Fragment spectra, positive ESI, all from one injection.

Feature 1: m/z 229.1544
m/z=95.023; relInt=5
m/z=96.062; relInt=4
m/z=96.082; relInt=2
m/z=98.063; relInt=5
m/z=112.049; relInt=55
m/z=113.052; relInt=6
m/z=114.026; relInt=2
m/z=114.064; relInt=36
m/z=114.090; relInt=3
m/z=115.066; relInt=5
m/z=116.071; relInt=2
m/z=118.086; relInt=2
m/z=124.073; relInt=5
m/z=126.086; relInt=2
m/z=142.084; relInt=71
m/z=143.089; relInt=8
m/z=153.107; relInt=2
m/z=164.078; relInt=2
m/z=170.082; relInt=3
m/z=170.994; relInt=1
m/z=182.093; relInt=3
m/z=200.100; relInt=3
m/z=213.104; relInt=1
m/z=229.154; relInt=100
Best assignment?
Ion formula C11H21N2O3+; adduct and structure open. A better scan would help confirm this. It comes off at 0.4 min.

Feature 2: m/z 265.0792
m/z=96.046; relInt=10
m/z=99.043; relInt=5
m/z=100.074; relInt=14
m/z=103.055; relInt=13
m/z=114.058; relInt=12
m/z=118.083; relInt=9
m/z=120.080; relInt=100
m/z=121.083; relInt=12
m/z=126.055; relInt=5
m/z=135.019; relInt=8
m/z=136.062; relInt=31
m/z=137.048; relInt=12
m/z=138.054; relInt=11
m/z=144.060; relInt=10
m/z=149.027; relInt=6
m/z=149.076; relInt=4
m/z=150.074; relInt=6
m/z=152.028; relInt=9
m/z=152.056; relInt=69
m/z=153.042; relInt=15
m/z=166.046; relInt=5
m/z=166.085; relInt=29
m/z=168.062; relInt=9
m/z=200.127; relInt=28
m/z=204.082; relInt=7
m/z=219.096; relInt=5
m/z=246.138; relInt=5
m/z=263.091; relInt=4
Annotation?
Tentative composition C10H14N2NaO5+. Another ion of the same compound would help confirm this. It comes off at 0.5 min.
Fragment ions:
99.043 C5H7O2+ loss of C5H7N2NaO3
100.074 C5H10NO+ loss of C5H4NNaO4
103.055 C8H7+ loss of C2H7N2NaO5
120.080 C8H10N+ loss of C2H4NNaO5
126.055 C6H8NO2+ loss of C4H6NNaO3
136.062 C7H8N2O+•
138.054 C7H8NO2+ loss of C3H6NNaO3
150.074 C5H12NO4+ loss of C5H2NNaO
166.046 C6H9NNaO3+ loss of C4H5NO2
166.085 C9H12NO2+ loss of CH2NNaO3
168.062 C6H11NNaO3+ loss of C4H3NO2

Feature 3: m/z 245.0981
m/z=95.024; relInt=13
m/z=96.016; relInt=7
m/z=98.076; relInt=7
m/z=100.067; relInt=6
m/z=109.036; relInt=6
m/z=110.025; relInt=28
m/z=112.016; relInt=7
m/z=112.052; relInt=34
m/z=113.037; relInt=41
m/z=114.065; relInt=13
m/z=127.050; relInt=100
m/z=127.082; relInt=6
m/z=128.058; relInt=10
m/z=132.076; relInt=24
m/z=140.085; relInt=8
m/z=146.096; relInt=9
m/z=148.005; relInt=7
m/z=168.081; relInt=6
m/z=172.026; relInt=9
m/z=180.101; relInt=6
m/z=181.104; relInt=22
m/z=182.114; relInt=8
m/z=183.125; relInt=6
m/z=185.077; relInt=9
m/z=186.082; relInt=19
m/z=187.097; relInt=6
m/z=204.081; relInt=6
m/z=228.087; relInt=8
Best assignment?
Fragments with one fitting formula: 114.065 C4H8N3O+. Formula: undetermined. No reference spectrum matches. It comes off at 0.6 min.

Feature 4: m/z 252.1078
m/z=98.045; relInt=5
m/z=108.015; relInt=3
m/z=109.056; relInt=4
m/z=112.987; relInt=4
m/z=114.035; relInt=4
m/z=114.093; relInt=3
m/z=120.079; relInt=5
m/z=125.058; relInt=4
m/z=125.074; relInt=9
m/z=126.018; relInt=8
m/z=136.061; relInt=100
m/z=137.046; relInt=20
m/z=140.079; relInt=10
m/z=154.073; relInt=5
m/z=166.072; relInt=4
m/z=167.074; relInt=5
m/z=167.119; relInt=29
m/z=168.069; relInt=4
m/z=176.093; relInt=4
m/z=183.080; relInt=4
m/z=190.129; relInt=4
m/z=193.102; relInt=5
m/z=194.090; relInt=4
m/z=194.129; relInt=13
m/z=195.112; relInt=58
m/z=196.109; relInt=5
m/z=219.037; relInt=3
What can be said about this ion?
Likely formula C10H13N5O3 ([M+H]+, ion C10H14N5O3+). A better scan would help confirm this. It comes off at 0.8 min.
Fragment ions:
126.018 C5H4NO3+ loss of C5H10N4
136.061 C5H6N5+ loss of C5H8O3
137.046 C7H7NO2+•
196.109 C9H14N3O2+ loss of CN2O

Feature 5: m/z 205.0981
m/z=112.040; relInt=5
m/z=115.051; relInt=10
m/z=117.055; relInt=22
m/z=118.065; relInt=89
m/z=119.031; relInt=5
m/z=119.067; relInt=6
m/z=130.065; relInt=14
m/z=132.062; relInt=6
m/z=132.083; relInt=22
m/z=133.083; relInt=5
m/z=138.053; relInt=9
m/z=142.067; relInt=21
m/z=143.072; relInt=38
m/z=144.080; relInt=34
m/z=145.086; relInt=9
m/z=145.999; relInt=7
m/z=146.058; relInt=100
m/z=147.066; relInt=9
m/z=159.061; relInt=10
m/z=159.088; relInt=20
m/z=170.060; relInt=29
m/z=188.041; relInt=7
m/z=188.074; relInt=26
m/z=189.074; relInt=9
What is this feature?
Mass differences fit H2O + NH3 to 170.060, C2H5NO2 to 130.065. Fragments with one fitting formula: 144.080 C10H10N+, 130.065 C9H8N+, 118.065 C8H8N+, 112.040 C5H6NO2+. Formula: undetermined. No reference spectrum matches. It comes off at 0.8 min.

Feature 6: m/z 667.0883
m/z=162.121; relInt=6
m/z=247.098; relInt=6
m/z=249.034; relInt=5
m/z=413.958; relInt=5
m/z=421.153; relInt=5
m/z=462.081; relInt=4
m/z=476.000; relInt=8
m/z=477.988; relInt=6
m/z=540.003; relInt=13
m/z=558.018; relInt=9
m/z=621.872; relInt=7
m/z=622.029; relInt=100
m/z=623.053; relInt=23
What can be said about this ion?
Mass differences fit C2H7N to 622.029. Formula: undetermined. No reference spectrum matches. It comes off at 2.0 min.

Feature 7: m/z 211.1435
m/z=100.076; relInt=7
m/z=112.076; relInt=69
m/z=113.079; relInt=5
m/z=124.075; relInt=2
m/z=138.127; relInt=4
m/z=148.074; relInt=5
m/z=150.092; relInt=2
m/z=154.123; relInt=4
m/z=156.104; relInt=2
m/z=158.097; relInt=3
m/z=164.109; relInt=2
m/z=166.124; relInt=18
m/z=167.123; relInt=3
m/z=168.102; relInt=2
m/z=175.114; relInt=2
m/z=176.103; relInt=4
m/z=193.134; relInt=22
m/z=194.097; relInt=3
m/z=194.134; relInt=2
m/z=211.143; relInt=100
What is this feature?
Tentative composition C11H19N2O2+. It comes off at 2.3 min.
Fragment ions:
100.076 C5H10NO+ loss of C6H9NO
112.076 C6H10NO+ loss of C5H9NO
138.127 C9H16N+ loss of C2H3NO2
148.074 C9H10NO+ loss of C2H9NO
154.123 C9H16NO+ loss of C2H3NO
211.143 C11H19N2O2+ precursor

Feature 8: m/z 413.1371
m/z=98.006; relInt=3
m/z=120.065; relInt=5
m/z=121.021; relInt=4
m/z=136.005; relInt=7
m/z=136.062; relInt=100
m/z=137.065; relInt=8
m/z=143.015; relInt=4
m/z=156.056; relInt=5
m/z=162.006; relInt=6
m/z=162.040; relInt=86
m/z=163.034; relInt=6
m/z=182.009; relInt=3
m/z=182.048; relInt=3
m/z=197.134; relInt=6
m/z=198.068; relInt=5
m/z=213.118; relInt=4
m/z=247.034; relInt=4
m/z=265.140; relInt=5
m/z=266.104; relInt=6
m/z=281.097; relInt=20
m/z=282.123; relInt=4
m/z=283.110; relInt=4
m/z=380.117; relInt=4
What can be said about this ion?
Likely N6-Threonylcarbamoyladenosine, CC(O)C(NC(=O)Nc1ncnc2c1ncn2C1OC(CO)C(O)C1O)C(=O)O (C15H20N6O8, [M+H]+). It comes off at 2.3 min.
Possible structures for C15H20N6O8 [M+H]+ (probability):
N6-Threonylcarbamoyladenosine, CC(O)C(NC(=O)Nc1ncnc2c1ncn2C1OC(CO)C(O)C1O)C(=O)O, p=0.73
none of these, p=0.27
Fragment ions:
120.065 C4H10NO3+ (piece *NC(C(=O)O)C(C)O)
136.062 C5H6N5+ protonated adenine
156.056 C9H6N3+
163.034 C4H7N2O5+
266.104 C14H12N5O+ loss of CH9NO7

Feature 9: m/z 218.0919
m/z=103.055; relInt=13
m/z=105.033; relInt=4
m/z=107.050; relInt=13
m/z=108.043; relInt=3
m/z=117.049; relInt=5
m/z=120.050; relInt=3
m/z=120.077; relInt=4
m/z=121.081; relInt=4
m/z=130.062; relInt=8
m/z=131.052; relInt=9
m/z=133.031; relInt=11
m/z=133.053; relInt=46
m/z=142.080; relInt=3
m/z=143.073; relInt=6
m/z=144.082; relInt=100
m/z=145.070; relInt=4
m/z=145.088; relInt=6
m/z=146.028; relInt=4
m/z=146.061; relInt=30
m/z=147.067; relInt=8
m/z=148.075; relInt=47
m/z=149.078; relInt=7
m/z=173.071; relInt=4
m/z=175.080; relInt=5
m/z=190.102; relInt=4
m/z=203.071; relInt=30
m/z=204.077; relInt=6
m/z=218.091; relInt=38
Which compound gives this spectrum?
Tentative composition C11H12N3O2+. The call may need more than this one scan. It comes off at 2.5 min.

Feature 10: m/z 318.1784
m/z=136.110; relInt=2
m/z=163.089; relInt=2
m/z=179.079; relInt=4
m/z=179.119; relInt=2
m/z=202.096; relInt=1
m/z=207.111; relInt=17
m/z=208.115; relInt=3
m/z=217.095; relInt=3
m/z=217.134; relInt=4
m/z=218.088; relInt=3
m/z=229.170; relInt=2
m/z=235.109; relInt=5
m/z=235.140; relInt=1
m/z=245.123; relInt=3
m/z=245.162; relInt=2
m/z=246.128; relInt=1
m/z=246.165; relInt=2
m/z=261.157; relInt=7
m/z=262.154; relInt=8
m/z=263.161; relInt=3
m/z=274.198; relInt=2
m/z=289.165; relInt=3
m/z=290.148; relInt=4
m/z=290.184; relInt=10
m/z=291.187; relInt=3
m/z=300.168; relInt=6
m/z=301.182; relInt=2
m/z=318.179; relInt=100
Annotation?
Mass differences fit H2O to 300.168, CO to 290.184, C2H4 to 290.148. Formula candidates: C17H24N3O3+ (score 0.36, explains 72%). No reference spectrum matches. It comes off at 2.8 min.

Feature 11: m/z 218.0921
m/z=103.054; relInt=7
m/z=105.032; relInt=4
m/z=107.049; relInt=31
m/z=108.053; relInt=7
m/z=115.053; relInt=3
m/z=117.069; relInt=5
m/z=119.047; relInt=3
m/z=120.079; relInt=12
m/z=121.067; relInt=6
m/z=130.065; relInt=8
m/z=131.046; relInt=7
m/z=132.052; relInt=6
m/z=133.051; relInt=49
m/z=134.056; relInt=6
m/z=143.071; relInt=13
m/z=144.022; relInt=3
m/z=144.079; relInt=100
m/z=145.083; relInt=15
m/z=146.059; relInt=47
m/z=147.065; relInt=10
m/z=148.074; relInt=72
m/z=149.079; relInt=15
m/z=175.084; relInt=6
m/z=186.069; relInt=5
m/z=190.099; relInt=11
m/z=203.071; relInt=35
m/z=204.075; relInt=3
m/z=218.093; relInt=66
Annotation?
Likely formula C11H11N3O2 ([M+H]+, ion C11H12N3O2+). It comes off at 2.9 min.
Possible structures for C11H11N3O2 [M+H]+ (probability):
CN1C(=N)NC(=O)C1=Cc1ccc(O)cc1, p=0.39
none of these, p=0.61
Fragment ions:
103.054 C8H7+ loss of C3H5N3O2
107.049 C7H7O+ loss of C4H5N3O
117.069 C9H9+ loss of C2H3N3O2
120.079 C8H10N+ loss of C3H2N2O2
130.065 C9H8N+ loss of C2H4N2O2
133.051 C8H7NO+•
144.079 C10H10N+ loss of CH2N2O2
146.059 C9H8NO+ loss of C2H4N2O
148.074 C9H10NO+ loss of C2H2N2O
218.093 C11H12N3O2+ precursor

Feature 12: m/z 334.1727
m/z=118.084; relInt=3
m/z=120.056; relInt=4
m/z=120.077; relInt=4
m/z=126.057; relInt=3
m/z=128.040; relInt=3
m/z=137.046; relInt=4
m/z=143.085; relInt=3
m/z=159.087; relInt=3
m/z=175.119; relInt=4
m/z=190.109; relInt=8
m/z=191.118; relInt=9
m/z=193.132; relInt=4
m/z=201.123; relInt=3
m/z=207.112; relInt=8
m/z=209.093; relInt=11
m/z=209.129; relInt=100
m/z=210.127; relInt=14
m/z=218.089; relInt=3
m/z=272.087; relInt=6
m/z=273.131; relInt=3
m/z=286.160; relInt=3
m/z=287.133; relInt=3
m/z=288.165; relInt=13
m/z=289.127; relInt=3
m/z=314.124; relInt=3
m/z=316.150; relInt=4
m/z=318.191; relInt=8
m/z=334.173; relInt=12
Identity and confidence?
Formula candidates: C17H24N3O4+ (score 0.25, explains 65%). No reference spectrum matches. It comes off at 2.9 min.

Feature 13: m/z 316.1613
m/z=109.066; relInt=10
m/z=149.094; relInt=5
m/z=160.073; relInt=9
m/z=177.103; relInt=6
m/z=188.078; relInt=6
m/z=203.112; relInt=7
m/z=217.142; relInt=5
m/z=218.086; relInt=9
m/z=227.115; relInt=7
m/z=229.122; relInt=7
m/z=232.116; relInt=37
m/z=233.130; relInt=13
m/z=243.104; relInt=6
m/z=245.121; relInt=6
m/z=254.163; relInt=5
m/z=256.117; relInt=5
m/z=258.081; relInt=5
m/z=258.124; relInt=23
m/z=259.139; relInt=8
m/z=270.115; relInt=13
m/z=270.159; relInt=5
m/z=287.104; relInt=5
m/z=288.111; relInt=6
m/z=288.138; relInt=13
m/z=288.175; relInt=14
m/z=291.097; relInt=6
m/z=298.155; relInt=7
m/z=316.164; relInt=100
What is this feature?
Tentative composition C17H22N3O3+. A better scan would help confirm this. It comes off at 3.0 min.

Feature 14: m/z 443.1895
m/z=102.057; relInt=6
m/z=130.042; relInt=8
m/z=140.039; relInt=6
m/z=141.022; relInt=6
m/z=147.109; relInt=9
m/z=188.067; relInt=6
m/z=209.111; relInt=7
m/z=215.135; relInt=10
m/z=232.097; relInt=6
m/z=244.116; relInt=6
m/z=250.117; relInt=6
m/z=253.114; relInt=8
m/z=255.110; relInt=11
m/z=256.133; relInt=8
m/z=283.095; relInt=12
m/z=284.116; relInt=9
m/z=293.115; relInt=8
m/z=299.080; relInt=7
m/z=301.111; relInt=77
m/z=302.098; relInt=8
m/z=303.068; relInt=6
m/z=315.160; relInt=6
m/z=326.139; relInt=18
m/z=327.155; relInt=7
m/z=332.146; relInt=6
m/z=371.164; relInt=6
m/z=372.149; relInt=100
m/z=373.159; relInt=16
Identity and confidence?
Tentative composition C21H31O10+. A better scan would help confirm this. Much of the strong signal is not assigned to this ion. It comes off at 3.1 min.

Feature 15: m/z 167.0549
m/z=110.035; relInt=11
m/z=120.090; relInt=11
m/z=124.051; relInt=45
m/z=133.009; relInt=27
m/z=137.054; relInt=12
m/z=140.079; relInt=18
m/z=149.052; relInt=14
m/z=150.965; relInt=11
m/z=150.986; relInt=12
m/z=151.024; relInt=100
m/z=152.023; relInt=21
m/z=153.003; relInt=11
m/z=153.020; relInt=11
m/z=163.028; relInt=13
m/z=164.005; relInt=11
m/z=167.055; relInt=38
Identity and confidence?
Tentative composition C5H11O6+. A better scan would help confirm this. Much of the strong signal is not assigned to this ion. It comes off at 3.1 min.

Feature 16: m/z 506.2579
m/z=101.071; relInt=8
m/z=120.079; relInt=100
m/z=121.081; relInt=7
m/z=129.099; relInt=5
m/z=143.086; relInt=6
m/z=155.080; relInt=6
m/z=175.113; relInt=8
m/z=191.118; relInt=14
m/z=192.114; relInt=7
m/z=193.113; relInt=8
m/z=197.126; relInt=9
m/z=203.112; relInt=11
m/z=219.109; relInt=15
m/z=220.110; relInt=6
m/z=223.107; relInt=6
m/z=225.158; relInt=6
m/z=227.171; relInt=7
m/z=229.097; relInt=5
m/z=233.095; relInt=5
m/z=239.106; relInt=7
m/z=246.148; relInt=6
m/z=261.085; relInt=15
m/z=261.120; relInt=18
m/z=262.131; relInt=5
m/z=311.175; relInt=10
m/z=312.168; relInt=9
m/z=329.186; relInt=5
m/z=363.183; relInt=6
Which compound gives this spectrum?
Fragments with one fitting formula: 101.071 C4H9N2O+. Formula: undetermined. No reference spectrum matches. It comes off at 3.5 min.

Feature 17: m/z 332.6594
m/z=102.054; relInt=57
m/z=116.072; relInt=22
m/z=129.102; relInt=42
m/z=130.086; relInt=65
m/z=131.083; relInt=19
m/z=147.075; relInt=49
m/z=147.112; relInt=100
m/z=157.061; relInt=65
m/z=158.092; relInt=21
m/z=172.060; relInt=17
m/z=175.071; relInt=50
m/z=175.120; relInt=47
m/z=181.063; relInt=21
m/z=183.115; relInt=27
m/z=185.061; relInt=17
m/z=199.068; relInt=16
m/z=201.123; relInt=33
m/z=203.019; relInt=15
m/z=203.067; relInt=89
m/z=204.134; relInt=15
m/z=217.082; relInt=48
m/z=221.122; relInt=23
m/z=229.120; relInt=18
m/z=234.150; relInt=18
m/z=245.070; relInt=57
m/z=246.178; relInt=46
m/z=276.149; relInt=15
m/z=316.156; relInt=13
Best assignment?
Fragments with one fitting formula: 102.054 C4H8NO2+. Formula: undetermined. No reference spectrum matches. It comes off at 3.6 min.

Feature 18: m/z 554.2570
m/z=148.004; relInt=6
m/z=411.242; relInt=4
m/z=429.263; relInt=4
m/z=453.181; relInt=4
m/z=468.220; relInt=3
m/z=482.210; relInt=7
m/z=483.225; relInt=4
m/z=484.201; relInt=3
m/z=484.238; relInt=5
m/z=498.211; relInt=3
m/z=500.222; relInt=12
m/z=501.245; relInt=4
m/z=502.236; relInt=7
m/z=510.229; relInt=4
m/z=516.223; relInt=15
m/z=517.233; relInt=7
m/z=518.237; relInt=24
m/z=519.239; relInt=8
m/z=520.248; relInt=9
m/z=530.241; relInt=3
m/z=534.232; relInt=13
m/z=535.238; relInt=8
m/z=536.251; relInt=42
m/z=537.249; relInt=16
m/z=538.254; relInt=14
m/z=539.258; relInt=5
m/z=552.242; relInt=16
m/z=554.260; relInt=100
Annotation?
Tentative composition C27H40NO11+. It comes off at 3.8 min.

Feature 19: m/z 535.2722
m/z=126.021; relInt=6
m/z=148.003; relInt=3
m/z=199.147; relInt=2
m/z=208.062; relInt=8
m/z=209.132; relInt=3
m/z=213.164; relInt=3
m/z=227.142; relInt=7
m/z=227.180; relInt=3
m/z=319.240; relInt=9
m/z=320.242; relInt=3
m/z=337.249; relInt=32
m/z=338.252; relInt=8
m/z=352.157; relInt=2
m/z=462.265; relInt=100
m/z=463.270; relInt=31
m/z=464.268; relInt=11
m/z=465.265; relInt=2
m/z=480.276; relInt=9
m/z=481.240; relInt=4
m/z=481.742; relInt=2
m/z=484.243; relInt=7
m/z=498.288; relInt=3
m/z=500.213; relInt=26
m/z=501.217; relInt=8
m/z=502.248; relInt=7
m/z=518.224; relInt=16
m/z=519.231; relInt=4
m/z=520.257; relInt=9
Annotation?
Tentative composition C27H44NaO7S+. Another ion of the same compound would help confirm this. It comes off at 3.9 min.

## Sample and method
Source given for the study: animalia
Instrument: maXis
Preparation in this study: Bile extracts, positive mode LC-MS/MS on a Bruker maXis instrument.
Material: bile
Method: positive mode LC-MS/MS, maXis
Study: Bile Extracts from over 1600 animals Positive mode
Tags: Bile Acids, Animals, Bile Salts
